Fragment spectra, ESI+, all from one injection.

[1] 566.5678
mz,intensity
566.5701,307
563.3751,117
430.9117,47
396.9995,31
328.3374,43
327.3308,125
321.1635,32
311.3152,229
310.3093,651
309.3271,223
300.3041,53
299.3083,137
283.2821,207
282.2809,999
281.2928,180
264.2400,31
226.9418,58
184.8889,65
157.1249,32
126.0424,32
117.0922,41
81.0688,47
[M+H]+ of C36H72N2O2; a weak lead is N-[2-(hexadecanoylamino)ethyl]octadecanamide, CCCCCCCCCCCCCCCCCC(=O)NCCNC(=O)CCCCCCCCCCCCCCC or something close to it. The selected precursor is its M+1 isotope peak. Retention 529 s.

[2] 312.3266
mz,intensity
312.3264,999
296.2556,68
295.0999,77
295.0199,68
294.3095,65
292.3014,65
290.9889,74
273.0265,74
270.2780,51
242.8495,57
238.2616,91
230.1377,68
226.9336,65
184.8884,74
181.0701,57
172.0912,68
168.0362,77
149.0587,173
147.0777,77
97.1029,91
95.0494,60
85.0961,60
Ion formula probably C20H42NO+. This scan alone may not settle the call. Retention 527 s.

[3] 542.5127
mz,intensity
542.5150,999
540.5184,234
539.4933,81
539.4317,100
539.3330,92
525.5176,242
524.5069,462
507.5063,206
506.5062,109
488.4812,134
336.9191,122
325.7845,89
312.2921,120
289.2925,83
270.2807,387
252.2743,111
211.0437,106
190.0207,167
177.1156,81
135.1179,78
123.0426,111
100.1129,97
Ion formula probably C33H68NO4+. Retention 539 s.

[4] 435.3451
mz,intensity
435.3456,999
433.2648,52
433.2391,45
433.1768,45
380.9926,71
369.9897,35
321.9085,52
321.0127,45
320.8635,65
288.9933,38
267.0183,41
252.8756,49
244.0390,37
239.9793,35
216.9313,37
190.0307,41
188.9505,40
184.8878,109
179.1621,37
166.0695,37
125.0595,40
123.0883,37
Ion formula probably C25H48NaO4+. This ion alone may not settle the call. Retention 530 s.

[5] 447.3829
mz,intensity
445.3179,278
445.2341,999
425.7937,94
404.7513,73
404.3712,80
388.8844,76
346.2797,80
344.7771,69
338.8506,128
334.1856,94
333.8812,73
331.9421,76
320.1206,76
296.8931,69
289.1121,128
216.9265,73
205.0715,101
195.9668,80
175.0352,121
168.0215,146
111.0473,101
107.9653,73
Ion formula probably C29H51O3+. This scan alone may not settle the call. Retention 526 s.

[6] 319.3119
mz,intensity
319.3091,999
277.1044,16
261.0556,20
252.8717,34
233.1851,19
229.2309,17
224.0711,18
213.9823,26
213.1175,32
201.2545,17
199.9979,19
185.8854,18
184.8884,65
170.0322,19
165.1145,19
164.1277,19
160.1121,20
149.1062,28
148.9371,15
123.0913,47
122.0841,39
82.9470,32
Composition C21H39N2+; not identified further. This scan alone may not settle the call. Retention 530 s.

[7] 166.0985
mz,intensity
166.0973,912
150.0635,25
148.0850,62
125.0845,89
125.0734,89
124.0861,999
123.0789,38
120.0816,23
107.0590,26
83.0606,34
Ion C8H12N3O+, likely [M+H]+ of C8H11N3O; structure open. Retention 534 s.
Chance of each structure for C8H11N3O [M+H]+: N-(2,5-dimethylpyrimidin-4-yl)acetamide, CC(=O)Nc1nc(C)ncc1C (in silico): 9%; CC(=O)Nc1cnc(C)nc1C (in silico): 4%; CC(=O)Nc1nc(C)cnc1C (in silico): 4%; none of these: 83%
Assigned peaks: m/z 124.0861 C6H10N3+ (loss of C2H2O); m/z 166.0973 C8H12N3O+ (precursor)

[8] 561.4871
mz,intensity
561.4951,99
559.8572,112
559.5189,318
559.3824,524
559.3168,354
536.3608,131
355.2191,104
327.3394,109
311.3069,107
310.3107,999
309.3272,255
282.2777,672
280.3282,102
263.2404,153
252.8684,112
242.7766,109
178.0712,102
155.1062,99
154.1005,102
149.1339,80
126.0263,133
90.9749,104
Ion formula probably C36H65O4+. This scan alone may not settle the call. Much of the strong signal is not assigned to this ion. Retention 528 s.

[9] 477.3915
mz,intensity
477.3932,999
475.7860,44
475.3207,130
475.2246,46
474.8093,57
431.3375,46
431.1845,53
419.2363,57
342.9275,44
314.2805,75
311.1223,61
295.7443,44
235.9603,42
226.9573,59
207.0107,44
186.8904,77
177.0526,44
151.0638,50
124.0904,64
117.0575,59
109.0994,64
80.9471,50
Ion formula probably C28H54NaO4+. This ion alone may not settle the call. Retention 542 s.

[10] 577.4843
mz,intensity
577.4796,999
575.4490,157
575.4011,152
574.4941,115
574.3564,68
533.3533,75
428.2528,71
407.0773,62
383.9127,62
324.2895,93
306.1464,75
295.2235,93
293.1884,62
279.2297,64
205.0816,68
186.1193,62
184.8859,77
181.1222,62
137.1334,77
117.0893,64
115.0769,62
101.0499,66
Ion formula probably C34H66NaO5+. This scan alone may not settle the call. Retention 535 s.

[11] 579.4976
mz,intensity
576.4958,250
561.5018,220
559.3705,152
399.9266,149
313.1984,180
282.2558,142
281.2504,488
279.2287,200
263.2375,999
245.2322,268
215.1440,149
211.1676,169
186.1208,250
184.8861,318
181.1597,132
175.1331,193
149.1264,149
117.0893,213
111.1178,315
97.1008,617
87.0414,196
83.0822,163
Composition C36H67O5+; not identified further. Much of the strong signal is not assigned to this ion. Retention 527 s.

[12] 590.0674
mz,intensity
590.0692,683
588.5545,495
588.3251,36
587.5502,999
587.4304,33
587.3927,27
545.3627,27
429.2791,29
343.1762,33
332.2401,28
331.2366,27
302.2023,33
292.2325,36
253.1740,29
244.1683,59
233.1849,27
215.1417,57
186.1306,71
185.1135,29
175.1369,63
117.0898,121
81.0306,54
Reads as inorganic or metal-containing ion. This scan alone may not settle the call. Retention 526 s.

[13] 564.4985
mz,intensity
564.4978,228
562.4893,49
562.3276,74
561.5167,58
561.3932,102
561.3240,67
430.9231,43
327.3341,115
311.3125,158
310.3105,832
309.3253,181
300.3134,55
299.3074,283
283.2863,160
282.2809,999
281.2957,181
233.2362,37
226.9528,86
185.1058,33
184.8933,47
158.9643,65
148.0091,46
Tentatively the lipid Cer 33:0;O3 (C33H67NO4, [M+Na]+). This ion alone may not settle the call. Retention 539 s.
Assigned peaks: m/z 282.2809 C18H36NO+; m/z 310.3105 C20H40NO+; m/z 564.4978 C33H67NNaO4+ (precursor)

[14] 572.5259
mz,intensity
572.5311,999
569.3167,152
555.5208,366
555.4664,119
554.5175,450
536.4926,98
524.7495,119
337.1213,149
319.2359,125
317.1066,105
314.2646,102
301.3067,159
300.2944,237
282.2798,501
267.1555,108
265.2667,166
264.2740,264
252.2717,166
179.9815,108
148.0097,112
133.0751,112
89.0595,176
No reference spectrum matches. Ranked ion formulas (unconfirmed): C34H70NO5+ (score 0.78, explains 33%). If right, neutral C34H69NO5, [M+H]+. Under C34H70NO5+: peaks explained: 554.5175 C34H68NO4+, 282.2798 C18H36NO+. Mass differences fit H2O to 554.5175. Retention 543 s.

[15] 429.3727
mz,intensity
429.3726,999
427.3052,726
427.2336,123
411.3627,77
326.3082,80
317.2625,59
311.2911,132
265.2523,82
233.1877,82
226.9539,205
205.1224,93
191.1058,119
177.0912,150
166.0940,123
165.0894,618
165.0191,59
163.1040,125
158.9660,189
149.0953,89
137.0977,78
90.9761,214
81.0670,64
Ion formula probably C29H49O2+. Retention 543 s.

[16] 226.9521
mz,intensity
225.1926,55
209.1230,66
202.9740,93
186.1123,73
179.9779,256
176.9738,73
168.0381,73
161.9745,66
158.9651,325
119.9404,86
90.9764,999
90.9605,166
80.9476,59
Reads as inorganic or metal-containing ion. Retention 530 s.

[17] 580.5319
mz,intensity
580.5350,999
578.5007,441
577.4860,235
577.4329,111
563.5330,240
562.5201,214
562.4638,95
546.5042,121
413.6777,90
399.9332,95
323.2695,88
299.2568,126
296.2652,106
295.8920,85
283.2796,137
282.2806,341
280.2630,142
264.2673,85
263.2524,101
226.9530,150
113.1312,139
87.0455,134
Ion formula probably C36H70NO4+. Retention 541 s.

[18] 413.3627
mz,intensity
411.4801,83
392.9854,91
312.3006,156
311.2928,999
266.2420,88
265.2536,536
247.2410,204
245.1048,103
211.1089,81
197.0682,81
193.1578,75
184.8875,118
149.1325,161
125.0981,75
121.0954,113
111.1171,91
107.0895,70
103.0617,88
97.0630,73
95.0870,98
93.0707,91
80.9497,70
Ion formula probably C25H49O4+. Likely class: Fatty Acyls. Retention 531 s.
Chance of each structure for C25H48O4 [M+H]+: 2-acetyloxy-21-methyldocosanoic acid, CC(=O)OC(CCCCCCCCCCCCCCCCCCC(C)C)C(=O)O: 5%; 8-heptadecan-9-yloxy-8-oxooctanoic acid, CCCCCCCCC(CCCCCCCC)OC(=O)CCCCCCC(=O)O: 3%; 5-icosoxy-5-oxopentanoic acid, CCCCCCCCCCCCCCCCCCCCOC(=O)CCCC(=O)O: 3%; none of these: 89%
Assigned peaks: m/z 93.0707 C7H9+; m/z 111.1171 C8H15+; m/z 149.1325 C11H17+; m/z 193.1578 C13H21O+; m/z 265.2536 C18H33O+ (loss of C7H16O3); m/z 311.2928 C20H39O2+ (loss of C5H10O2)

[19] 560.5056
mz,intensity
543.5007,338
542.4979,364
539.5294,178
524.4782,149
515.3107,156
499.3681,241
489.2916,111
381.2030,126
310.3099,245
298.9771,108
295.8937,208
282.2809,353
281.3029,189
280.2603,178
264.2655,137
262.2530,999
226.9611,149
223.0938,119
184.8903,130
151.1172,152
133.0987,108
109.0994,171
Tentatively the lipid Cer 36:4;O2 (C36H65NO3, [M+H]+). Retention 541 s.

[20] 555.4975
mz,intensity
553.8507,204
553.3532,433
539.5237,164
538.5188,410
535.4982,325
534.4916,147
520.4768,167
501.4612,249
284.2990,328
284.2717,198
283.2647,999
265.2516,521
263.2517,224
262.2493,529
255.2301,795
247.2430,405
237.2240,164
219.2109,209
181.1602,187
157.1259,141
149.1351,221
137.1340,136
Ion formula probably C34H67O5+. Retention 536 s.

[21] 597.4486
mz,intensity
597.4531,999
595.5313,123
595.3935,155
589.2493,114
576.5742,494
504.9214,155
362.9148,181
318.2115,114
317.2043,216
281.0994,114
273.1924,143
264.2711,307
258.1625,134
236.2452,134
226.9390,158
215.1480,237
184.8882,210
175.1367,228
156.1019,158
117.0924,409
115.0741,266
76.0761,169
Ion formula probably C36H62NaO5+. This ion alone may not settle the call. Much of the strong signal is not assigned to this ion. Retention 539 s.

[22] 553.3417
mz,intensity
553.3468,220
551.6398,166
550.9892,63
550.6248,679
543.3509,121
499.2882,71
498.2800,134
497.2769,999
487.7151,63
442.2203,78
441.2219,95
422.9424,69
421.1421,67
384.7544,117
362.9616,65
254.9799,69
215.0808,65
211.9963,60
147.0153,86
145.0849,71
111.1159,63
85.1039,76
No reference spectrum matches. Formula: undetermined. Mass differences fit C4H8 to 497.2769. Small ions: 111.1159 C8H15+. Retention 532 s.

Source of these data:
Source: Homo sapiens
Mass spectrometer: impact
Preparation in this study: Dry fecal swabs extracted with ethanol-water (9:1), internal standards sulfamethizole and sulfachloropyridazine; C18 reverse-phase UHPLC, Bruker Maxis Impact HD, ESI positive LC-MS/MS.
This injection: time: day 18; method: C18 reverse phase, ESI positive, Maxis Impact HD; material: feces; clinical group: healthy; extract: ethanol-water (9:1)
Title: Malawi Legume Study
